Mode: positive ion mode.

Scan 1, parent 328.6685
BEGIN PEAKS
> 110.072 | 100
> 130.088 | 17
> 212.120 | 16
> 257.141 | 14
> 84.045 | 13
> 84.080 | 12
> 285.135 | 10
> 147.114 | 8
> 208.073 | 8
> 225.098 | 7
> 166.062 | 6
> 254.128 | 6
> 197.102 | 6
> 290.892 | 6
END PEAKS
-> Fragments with one fitting formula: 84.080 C5H10N+, 84.045 C4H6NO+. It comes off at 142 s.

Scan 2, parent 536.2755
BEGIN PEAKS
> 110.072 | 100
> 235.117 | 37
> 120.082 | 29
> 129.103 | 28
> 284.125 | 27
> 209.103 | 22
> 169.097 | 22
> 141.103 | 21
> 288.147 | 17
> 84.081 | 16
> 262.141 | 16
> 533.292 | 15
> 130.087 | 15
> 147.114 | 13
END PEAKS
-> Fragments with one fitting formula: 120.082 C8H10N+, 84.081 C5H10N+. Commonly read as 120.082 (phenylalanine immonium), 84.081 (lysine or pipecolate immonium), though other structures fit. It comes off at 174 s.

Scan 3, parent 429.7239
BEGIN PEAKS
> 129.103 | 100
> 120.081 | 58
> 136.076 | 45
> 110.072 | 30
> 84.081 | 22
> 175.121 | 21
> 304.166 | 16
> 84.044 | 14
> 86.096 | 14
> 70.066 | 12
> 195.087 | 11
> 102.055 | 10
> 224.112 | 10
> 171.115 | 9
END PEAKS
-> Fragments with one fitting formula: 86.096 C5H12N+, 84.081 C5H10N+, 70.066 C4H8N+. Commonly read as 84.081 (lysine or pipecolate immonium), though other structures fit. It comes off at 164 s.

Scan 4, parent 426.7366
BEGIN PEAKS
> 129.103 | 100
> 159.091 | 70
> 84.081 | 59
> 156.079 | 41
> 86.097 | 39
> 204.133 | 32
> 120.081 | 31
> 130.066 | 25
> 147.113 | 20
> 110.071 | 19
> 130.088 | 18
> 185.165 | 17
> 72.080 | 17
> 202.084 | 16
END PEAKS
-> Fragments with one fitting formula: 120.081 C8H10N+, 86.097 C5H12N+, 84.081 C5H10N+. Commonly read as 120.081 (phenylalanine immonium), 86.097 (leucine or isoleucine immonium), 84.081 (lysine or pipecolate immonium), though other structures fit. It comes off at 168 s.

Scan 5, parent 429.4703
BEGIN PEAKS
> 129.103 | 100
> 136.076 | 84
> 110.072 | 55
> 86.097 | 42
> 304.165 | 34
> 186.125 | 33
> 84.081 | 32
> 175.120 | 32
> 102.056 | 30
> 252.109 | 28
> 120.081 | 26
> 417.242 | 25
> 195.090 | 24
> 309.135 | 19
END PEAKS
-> Fragments with one fitting formula: 102.056 C4H8NO2+, 86.097 C5H12N+, 84.081 C5H10N+. Commonly read as 86.097 (leucine or isoleucine immonium), 84.081 (lysine or pipecolate immonium), though other structures fit. It comes off at 163 s.

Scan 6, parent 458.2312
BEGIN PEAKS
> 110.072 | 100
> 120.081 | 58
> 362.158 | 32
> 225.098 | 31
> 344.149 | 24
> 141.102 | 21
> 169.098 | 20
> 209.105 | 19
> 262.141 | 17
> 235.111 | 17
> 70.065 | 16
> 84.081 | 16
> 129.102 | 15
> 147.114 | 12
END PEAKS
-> Fragments with one fitting formula: 84.081 C5H10N+, 70.065 C4H8N+. Commonly read as 84.081 (lysine or pipecolate immonium), 70.065 (proline immonium), though other structures fit. It comes off at 171 s.

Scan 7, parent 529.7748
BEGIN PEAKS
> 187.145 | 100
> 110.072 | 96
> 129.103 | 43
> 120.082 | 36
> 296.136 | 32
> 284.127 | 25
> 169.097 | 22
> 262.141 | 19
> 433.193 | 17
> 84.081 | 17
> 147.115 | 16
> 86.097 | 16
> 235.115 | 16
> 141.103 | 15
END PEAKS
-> Fragments with one fitting formula: 120.082 C8H10N+, 86.097 C5H12N+, 84.081 C5H10N+. Commonly read as 120.082 (phenylalanine immonium), 86.097 (leucine or isoleucine immonium), 84.081 (lysine or pipecolate immonium), though other structures fit. It comes off at 177 s.

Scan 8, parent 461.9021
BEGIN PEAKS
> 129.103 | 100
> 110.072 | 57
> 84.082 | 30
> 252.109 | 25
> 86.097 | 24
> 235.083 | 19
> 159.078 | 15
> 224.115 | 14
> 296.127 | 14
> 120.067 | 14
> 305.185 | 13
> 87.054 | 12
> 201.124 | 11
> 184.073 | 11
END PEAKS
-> Fragments with one fitting formula: 87.054 C3H7N2O+, 86.097 C5H12N+, 84.082 C5H10N+. Commonly read as 84.082 (lysine or pipecolate immonium), though other structures fit. It comes off at 176 s.

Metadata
Sample origin: Mus musculus
Instrument: impact
Preparation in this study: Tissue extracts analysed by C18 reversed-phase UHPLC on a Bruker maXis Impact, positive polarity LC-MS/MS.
Method: C18 RP-UHPLC positive maXis Impact
Treatment: Trichomonas colonization
Material: cervix
